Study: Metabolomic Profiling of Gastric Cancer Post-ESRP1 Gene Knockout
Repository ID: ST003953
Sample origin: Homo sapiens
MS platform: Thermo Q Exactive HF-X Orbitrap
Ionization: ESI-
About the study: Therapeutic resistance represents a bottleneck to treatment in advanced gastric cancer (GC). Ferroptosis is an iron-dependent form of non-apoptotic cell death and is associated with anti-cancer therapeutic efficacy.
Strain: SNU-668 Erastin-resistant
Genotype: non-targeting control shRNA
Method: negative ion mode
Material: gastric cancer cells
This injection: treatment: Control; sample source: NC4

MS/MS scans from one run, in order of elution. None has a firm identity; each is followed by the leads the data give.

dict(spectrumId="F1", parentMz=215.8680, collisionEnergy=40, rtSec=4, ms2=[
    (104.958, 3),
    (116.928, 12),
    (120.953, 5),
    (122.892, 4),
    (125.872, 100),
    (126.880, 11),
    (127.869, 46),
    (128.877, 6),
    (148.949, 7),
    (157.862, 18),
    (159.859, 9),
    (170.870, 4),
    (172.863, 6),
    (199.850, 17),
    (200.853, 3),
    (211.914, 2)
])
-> Reads as inorganic or metal-containing ion. Estimated probability 0.80.

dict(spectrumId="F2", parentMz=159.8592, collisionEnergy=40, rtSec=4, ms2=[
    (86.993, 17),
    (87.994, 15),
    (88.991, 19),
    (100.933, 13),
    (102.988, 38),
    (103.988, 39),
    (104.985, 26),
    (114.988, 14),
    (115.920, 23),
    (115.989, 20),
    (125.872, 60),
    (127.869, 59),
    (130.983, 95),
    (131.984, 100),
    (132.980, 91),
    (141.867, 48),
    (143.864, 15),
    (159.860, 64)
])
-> Reads as inorganic or metal-containing ion. Estimated probability 0.80. The spectrum may be mixed.

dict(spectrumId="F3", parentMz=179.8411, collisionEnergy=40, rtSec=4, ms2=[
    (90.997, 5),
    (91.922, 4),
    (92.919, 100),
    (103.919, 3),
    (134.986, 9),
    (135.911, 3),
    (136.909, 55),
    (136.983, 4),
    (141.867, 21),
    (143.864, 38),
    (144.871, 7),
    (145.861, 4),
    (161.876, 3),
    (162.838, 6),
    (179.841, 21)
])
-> Reads as inorganic or metal-containing ion. Estimated probability 0.80.
